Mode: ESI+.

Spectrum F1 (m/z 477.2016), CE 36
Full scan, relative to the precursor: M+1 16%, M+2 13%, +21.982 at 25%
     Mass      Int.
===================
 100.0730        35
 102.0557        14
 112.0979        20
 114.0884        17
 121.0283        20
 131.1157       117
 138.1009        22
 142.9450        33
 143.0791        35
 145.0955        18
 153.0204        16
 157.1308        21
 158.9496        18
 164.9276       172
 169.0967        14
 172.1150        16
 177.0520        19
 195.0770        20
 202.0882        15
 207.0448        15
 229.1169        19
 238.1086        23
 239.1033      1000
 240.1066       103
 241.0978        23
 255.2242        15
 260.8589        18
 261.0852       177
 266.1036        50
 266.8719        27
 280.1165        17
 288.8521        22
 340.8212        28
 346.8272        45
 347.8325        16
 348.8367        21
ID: [2M+H]+ of C8H18N2O4S; best candidate, uncertain: 4-(2-Hydroxyethyl)-1-piperazineethanesulfonic acid, O=S(=O)(O)CCN1CCN(CCO)CC1. Another ion of the same compound would help confirm this. It comes off at 8.2 min.
Assigned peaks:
- 266.1036: C10H20NO5S+

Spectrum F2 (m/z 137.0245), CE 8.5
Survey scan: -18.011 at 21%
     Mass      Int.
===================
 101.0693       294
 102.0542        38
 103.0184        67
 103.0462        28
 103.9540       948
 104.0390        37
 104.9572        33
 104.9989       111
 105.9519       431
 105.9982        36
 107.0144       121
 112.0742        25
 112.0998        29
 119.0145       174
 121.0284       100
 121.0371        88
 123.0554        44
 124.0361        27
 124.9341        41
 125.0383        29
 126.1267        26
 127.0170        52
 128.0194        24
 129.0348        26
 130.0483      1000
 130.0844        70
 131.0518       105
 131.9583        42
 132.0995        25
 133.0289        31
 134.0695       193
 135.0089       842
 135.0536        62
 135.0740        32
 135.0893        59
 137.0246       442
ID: Mass differences fit H2O to 119.0145, CH2O to 107.0144, CH4O to 104.9989. It comes off at 8.2 min.

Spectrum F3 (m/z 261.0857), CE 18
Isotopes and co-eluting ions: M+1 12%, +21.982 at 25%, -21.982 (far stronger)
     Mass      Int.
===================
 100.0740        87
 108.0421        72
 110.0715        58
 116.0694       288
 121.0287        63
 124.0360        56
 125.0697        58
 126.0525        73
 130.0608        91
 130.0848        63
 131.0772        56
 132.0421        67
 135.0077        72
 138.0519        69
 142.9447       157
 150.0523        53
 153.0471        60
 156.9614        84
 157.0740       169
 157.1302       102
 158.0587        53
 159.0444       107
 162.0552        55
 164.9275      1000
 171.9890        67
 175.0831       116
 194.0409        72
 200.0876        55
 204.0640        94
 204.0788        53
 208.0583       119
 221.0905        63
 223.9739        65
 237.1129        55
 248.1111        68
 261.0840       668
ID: Low-mass fragments fit 157.0740 C10H9N2+. It comes off at 8.4 min.

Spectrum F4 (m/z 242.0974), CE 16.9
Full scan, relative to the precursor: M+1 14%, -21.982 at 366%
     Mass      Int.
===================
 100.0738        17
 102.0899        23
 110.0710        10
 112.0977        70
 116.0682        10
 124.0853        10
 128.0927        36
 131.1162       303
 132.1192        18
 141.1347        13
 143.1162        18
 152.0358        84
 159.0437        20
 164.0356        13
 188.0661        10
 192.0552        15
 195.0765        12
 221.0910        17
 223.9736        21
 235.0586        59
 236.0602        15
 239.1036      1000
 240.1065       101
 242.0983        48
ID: Tentative composition C9H17NNaO5+. Another ion of the same compound would help confirm this. Some main peaks are unassigned, so the spectrum may be mixed. It comes off at 8.6 min.

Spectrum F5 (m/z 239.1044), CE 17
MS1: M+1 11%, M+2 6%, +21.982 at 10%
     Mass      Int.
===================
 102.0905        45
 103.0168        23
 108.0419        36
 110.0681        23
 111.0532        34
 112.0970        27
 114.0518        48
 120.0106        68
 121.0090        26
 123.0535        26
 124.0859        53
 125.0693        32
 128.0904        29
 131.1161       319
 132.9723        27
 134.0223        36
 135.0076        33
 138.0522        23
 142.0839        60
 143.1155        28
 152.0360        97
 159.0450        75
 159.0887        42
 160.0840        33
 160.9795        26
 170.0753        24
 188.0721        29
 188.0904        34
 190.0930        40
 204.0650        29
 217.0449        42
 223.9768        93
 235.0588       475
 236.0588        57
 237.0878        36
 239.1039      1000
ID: Composition C8H19N2O4S+; not identified further. This scan alone may not settle the call. It comes off at 9.1 min.

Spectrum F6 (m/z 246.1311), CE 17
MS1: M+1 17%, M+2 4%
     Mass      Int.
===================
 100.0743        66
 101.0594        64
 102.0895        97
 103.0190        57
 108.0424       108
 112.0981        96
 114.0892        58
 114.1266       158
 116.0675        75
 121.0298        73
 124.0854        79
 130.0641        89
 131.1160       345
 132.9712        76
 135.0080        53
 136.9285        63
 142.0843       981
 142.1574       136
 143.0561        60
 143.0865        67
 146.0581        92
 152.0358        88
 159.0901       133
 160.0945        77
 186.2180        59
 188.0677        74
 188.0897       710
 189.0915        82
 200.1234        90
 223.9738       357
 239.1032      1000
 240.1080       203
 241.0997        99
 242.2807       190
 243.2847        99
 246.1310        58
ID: Low-mass fragments fit 142.1574 C9H20N+, 130.0641 C9H8N+, 124.0854 C6H10N3+, 114.1266 C7H16N+. It comes off at 9.4 min.

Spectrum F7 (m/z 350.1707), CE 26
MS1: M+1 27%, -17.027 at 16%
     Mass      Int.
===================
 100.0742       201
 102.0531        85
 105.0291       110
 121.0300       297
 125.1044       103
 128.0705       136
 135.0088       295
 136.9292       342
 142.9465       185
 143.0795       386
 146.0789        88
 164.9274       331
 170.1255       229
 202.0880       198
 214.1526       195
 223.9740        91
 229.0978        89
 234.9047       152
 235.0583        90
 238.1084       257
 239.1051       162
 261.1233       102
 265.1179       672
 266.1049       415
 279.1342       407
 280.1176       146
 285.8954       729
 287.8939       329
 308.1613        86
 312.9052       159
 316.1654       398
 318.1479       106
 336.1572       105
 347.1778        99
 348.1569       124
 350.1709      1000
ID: Mass differences fit C2H2O to 308.1613. Low-mass fragments fit 143.0795 C6H11N2O2+. It comes off at 9.6 min.

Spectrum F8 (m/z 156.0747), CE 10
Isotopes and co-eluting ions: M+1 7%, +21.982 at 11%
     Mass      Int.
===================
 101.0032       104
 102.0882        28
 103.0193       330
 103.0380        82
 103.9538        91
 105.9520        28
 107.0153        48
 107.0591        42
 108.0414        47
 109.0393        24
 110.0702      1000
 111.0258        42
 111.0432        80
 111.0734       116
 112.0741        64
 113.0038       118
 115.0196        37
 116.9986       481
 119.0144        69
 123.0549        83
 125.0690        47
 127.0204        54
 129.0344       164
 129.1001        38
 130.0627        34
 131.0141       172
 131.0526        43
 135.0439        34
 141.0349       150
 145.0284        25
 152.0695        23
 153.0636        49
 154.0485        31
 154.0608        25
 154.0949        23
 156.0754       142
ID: Likely histidine, NC(Cc1c[nH]cn1)C(=O)O (C6H9N3O2, [M+H]+). Some main peaks are unassigned, so the spectrum may be mixed. It comes off at 9.6 min.

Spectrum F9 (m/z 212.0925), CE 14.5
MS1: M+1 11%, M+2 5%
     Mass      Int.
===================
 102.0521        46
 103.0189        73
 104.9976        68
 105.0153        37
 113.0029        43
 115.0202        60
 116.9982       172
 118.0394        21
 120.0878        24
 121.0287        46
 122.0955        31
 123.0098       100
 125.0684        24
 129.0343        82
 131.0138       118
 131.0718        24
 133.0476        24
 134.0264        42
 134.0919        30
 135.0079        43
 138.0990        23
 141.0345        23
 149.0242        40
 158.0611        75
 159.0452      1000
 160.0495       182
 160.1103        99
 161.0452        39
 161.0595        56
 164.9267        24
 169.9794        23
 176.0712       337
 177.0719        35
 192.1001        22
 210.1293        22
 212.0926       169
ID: Mass differences fit 2 H2O to 176.0712. It comes off at 9.8 min.

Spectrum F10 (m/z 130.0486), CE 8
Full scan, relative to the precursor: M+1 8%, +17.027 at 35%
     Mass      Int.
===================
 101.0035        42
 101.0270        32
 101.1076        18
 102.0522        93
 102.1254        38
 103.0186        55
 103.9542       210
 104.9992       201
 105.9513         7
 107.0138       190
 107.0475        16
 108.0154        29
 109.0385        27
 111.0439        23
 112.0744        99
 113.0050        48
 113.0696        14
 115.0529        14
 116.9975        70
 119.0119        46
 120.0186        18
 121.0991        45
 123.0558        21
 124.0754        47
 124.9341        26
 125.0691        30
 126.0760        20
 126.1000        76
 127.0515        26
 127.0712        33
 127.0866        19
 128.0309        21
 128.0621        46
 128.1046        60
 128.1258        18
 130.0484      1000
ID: Tentative composition C5H8NO3+. It comes off at 9.9 min.

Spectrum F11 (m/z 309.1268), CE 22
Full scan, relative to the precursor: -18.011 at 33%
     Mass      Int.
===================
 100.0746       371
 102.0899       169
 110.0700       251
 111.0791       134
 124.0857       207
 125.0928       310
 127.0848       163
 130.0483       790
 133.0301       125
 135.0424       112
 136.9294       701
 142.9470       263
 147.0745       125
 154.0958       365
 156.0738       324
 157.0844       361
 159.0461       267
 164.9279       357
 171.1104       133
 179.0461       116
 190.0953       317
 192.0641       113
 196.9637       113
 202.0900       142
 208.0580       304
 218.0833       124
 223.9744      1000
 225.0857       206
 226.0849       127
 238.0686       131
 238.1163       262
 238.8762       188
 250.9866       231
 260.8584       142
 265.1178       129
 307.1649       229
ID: Tentative composition C11H21N2O8+. This spectrum alone may not be enough to confirm it. It comes off at 10.0 min.

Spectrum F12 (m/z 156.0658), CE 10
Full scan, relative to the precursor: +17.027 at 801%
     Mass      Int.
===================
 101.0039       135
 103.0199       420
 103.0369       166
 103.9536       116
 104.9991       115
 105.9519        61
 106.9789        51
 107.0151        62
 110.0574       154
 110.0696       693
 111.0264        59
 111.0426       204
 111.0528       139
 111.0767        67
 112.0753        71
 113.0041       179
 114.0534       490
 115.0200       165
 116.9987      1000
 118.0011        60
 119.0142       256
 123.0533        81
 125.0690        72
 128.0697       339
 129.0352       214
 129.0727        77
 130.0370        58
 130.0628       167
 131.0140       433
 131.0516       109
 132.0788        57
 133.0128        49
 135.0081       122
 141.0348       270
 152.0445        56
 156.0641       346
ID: Low-mass fragments fit 128.0697 C6H10NO2+, 114.0534 C5H8NO2+, 112.0753 C6H10NO+. It comes off at 10.7 min.

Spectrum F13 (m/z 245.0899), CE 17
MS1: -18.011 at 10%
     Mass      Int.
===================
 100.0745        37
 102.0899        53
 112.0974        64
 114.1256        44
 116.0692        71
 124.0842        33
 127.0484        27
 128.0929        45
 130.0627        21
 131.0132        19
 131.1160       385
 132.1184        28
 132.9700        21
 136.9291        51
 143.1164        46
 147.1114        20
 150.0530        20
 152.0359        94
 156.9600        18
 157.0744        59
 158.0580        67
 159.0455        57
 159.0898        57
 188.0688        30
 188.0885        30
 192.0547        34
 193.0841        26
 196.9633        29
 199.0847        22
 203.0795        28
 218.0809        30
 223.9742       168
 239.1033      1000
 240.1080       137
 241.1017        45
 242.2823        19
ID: Low-mass fragments fit 159.0898 C10H11N2+, 157.0744 C10H9N2+, 116.0692 C5H10NO2+. It comes off at 11.2 min.

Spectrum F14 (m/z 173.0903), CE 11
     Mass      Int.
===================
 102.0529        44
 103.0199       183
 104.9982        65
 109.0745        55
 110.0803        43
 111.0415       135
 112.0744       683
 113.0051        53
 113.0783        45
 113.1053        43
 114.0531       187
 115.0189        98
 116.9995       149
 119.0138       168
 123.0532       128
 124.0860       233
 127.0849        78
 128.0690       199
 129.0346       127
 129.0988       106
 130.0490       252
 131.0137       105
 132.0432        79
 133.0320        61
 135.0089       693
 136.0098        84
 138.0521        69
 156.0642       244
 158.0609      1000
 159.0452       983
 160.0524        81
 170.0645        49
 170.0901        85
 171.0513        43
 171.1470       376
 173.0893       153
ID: Mass differences fit NH3 to 156.0642, CH3NO to 128.0690. Low-mass fragments fit 130.0490 C5H8NO3+, 114.0531 C5H8NO2+, 109.0745 C6H9N2+. It comes off at 11.3 min.

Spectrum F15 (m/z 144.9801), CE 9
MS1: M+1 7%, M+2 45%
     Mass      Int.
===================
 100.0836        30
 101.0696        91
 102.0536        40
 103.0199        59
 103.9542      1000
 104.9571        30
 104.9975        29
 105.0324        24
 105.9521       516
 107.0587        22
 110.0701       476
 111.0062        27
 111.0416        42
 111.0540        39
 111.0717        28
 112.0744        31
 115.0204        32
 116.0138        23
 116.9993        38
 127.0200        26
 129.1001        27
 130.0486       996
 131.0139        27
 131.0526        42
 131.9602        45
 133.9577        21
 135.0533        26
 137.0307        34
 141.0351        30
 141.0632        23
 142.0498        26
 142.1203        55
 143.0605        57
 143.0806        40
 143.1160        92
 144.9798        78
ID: Unassigned. It comes off at 11.5 min.

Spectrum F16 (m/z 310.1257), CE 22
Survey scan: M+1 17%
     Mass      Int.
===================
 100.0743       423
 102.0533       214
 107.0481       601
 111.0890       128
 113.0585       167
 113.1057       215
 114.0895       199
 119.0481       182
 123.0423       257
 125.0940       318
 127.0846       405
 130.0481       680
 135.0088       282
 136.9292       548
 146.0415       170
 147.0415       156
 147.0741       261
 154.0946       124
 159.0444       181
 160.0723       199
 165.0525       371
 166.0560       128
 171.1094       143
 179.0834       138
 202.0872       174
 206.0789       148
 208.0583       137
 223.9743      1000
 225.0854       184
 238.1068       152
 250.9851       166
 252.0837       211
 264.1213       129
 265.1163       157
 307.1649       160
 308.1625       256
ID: Tentative composition C15H20NO6+. It comes off at 11.6 min.

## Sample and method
Sample origin: Homo sapiens
Instrument: Agilent 6550 QTOF
Material: follicular fluid
Method: HILIC positive mode
This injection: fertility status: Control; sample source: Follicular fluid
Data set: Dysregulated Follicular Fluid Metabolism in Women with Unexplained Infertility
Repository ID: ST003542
